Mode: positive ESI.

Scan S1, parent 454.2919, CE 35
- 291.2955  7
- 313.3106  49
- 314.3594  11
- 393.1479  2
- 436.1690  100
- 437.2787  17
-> Best ion formula, uncertain: C21H45NO7P+. Much of the strong signal is not assigned to this ion. Elutes at 5027 s.

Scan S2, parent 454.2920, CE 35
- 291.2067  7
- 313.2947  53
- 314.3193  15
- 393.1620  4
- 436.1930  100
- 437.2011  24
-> Best ion formula, uncertain: C21H45NO7P+. Much of the strong signal is not assigned to this ion. Elutes at 5029 s.

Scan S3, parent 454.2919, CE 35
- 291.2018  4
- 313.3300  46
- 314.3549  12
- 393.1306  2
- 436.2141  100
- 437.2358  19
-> Best ion formula, uncertain: C21H45NO7P+. A better scan would help confirm this. Much of the strong signal is not assigned to this ion. Elutes at 5031 s.

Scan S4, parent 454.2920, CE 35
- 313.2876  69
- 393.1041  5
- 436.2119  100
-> Best ion formula, uncertain: C21H45NO7P+. A better scan would help confirm this. Much of the strong signal is not assigned to this ion. Elutes at 5032 s.

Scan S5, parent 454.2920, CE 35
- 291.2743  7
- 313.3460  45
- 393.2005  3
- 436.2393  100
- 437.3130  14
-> Best ion formula, uncertain: C21H45NO7P+. A better scan would help confirm this. Much of the strong signal is not assigned to this ion. Elutes at 5032 s.

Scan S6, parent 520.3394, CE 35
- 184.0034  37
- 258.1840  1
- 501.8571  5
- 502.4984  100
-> Best ion formula, uncertain: C26H51NO7P+. Much of the strong signal is not assigned to this ion. Elutes at 5033 s.

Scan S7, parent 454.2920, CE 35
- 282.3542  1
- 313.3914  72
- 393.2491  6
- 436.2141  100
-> Best ion formula, uncertain: C21H45NO7P+. A better scan would help confirm this. Much of the strong signal is not assigned to this ion. Elutes at 5034 s.

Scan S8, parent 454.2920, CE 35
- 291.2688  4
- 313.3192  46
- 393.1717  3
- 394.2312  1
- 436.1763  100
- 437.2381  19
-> Best ion formula, uncertain: C21H45NO7P+. A better scan would help confirm this. Much of the strong signal is not assigned to this ion. Elutes at 5034 s.

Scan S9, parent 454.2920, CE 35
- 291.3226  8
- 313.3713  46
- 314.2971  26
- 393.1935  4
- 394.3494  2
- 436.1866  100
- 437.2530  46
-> Best ion formula, uncertain: C21H45NO7P+. Much of the strong signal is not assigned to this ion. Elutes at 5036 s.

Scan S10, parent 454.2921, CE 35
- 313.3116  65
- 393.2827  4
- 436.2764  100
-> Best ion formula, uncertain: C21H45NO7P+. A better scan would help confirm this. Elutes at 5037 s.

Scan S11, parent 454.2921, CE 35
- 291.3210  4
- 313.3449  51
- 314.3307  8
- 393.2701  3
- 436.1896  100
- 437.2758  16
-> Best ion formula, uncertain: C21H45NO7P+. A better scan would help confirm this. Much of the strong signal is not assigned to this ion. Elutes at 5038 s.

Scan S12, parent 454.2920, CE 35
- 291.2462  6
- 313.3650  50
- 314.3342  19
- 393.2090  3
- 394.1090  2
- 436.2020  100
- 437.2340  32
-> Best ion formula, uncertain: C21H45NO7P+. Much of the strong signal is not assigned to this ion. Elutes at 5039 s.

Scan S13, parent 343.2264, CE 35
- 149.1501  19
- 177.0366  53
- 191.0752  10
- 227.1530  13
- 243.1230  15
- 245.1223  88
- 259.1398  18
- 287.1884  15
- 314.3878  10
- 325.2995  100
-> Best ion formula, uncertain: C22H31O3+. A better scan would help confirm this. Much of the strong signal is not assigned to this ion. Elutes at 5040 s.

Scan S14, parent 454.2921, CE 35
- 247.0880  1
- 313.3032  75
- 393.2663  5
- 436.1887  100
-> Best ion formula, uncertain: C21H45NO7P+. A better scan would help confirm this. Much of the strong signal is not assigned to this ion. Elutes at 5041 s.

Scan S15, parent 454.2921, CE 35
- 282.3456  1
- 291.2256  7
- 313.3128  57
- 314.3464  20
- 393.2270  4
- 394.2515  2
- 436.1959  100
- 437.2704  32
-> Best ion formula, uncertain: C21H45NO7P+. A better scan would help confirm this. Much of the strong signal is not assigned to this ion. Elutes at 5041 s.

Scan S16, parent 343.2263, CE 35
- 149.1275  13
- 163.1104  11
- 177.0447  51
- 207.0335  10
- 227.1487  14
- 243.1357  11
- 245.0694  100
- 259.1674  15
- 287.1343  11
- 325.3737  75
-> Best ion formula, uncertain: C22H31O3+. A better scan would help confirm this. Much of the strong signal is not assigned to this ion. Elutes at 5042 s.

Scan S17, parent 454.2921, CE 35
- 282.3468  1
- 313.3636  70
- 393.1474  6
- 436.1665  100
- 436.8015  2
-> Best ion formula, uncertain: C21H45NO7P+. Much of the strong signal is not assigned to this ion. Elutes at 5043 s.

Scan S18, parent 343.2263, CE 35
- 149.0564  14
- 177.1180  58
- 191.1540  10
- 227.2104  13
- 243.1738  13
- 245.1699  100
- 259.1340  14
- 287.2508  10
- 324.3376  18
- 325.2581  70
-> Best ion formula, uncertain: C22H31O3+. Much of the strong signal is not assigned to this ion. Elutes at 5043 s.

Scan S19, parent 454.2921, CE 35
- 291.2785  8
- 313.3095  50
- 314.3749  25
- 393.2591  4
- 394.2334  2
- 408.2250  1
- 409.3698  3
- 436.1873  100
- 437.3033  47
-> Best ion formula, uncertain: C21H45NO7P+. A better scan would help confirm this. Much of the strong signal is not assigned to this ion. Elutes at 5043 s.

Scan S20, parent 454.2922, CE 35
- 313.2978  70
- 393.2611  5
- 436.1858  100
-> Best ion formula, uncertain: C21H45NO7P+. A better scan would help confirm this. Much of the strong signal is not assigned to this ion. Elutes at 5044 s.

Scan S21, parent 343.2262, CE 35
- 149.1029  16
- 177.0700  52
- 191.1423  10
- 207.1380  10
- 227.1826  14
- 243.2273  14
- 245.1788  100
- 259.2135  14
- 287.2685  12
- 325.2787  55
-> Best ion formula, uncertain: C22H31O3+. A better scan would help confirm this. Much of the strong signal is not assigned to this ion. Elutes at 5045 s.

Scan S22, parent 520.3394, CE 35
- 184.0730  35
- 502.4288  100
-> Best ion formula, uncertain: C26H51NO7P+. Much of the strong signal is not assigned to this ion. Elutes at 5045 s.

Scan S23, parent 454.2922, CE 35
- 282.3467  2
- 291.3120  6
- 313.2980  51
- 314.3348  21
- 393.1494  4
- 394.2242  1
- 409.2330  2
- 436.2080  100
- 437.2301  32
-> Best ion formula, uncertain: C21H45NO7P+. Much of the strong signal is not assigned to this ion. Elutes at 5045 s.

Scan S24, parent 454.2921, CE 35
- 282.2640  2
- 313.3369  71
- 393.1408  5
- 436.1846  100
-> Best ion formula, uncertain: C21H45NO7P+. Much of the strong signal is not assigned to this ion. Elutes at 5046 s.

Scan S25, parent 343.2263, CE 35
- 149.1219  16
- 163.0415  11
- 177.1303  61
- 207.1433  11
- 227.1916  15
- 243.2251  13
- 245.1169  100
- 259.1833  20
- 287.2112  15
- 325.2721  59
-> Best ion formula, uncertain: C22H31O3+. Much of the strong signal is not assigned to this ion. Elutes at 5046 s.

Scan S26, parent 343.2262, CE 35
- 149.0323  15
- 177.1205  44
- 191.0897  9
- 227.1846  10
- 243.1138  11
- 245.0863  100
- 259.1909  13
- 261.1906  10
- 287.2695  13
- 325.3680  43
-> Best ion formula, uncertain: C22H31O3+. A better scan would help confirm this. Much of the strong signal is not assigned to this ion. Elutes at 5048 s.

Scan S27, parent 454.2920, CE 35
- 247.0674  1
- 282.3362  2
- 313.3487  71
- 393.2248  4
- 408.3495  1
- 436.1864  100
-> Best ion formula, uncertain: C21H45NO7P+. Much of the strong signal is not assigned to this ion. Elutes at 5048 s.

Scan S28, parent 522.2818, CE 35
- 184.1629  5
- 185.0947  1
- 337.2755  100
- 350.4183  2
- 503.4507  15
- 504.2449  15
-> A weak lead: LPS 18:2, C24H44NO9P, [M+H]+. Confidence 0.55. Elutes at 5048 s.

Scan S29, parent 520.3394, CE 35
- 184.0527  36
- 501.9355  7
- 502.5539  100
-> Best ion formula, uncertain: C26H51NO7P+. Much of the strong signal is not assigned to this ion. Elutes at 5049 s.

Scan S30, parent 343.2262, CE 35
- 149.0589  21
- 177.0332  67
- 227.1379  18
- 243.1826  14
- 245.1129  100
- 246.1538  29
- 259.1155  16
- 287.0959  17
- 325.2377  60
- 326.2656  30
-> Best ion formula, uncertain: C22H31O3+. A better scan would help confirm this. Much of the strong signal is not assigned to this ion. Elutes at 5049 s.

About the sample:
Listed for the study as a whole: Petroselinum crispum, blank sample
Mass spectrometer: LTQ-FT (Thermo Fisher Scientific)
This injection: tissue: shoot; cultivar: Paramount; organism: Petroselinum crispum
Dataset: LC-MS analysis of parsley
Repository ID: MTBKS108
